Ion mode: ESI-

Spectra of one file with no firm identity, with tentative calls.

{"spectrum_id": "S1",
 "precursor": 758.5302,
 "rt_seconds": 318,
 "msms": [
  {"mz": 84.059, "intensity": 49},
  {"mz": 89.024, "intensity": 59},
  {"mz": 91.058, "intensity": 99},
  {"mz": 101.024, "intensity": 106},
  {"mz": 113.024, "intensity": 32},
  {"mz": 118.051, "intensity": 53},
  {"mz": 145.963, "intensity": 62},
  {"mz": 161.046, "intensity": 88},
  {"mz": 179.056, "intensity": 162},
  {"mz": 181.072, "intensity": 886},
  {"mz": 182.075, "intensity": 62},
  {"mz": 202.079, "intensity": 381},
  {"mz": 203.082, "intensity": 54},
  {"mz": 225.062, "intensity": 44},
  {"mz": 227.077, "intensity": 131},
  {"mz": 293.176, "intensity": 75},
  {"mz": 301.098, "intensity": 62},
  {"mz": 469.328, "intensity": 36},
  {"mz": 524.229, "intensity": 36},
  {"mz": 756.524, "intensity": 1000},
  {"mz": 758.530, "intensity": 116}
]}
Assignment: Ion formula probably C37H70N7O9-. What was isolated is the M+2 isotope of that ion. (p = 0.67)

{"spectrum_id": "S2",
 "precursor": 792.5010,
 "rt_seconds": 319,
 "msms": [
  {"mz": 88.057, "intensity": 49},
  {"mz": 202.079, "intensity": 43},
  {"mz": 235.181, "intensity": 51, "annotation": "C14H23N2O-"},
  {"mz": 270.219, "intensity": 60, "annotation": "C14H28N3O2-"},
  {"mz": 297.218, "intensity": 64},
  {"mz": 327.240, "intensity": 39},
  {"mz": 366.250, "intensity": 119},
  {"mz": 384.261, "intensity": 515},
  {"mz": 396.262, "intensity": 38},
  {"mz": 414.272, "intensity": 64},
  {"mz": 682.487, "intensity": 161, "annotation": "C34H64N7O7-"},
  {"mz": 712.498, "intensity": 1000},
  {"mz": 713.500, "intensity": 95},
  {"mz": 756.524, "intensity": 381, "annotation": "C37H70N7O9- loss of HCl"},
  {"mz": 757.526, "intensity": 41},
  {"mz": 792.501, "intensity": 988, "annotation": "C37H71ClN7O9- precursor"}
]}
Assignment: Ion C37H71ClN7O9-, likely [M+Cl]- of C37H71N7O9; structure open. This ion alone may not settle the call. (p = 0.81)

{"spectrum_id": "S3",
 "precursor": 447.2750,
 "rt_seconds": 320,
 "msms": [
  {"mz": 136.053, "intensity": 38, "annotation": "C8H8O2-•"},
  {"mz": 164.048, "intensity": 64, "annotation": "C9H8O3-•"},
  {"mz": 175.027, "intensity": 37},
  {"mz": 176.048, "intensity": 88, "annotation": "C10H8O3-•"},
  {"mz": 177.056, "intensity": 84, "annotation": "C10H9O3-"},
  {"mz": 178.064, "intensity": 39, "annotation": "C10H10O3-•"},
  {"mz": 202.079, "intensity": 119},
  {"mz": 208.038, "intensity": 56, "annotation": "C10H8O5-•"},
  {"mz": 208.074, "intensity": 133, "annotation": "C11H12O4-•"},
  {"mz": 447.275, "intensity": 1000, "annotation": "C26H39O6- precursor"}
]}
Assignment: [M-H]- of C26H40O6; best candidate, uncertain: COC(=O)C1=C(C)C(C)(CC=C(C)CCC=C(C)CCC(O)C(C)(C)O)C(=O)C(C)=C1O. (p = 0.51).
Ranked candidates for C26H40O6 [M-H]-: COC(=O)C1=C(C)C(C)(CC=C(C)CCC=C(C)CCC(O)C(C)(C)O)C(=O)C(C)=C1O: 51%; COC(=O)C1=C(C)C(C)(CC=C(C)CCC2C(C)(O)CCC(O)C2(C)C)C(=O)C(C)=C1O: 7%; not listed: 42%
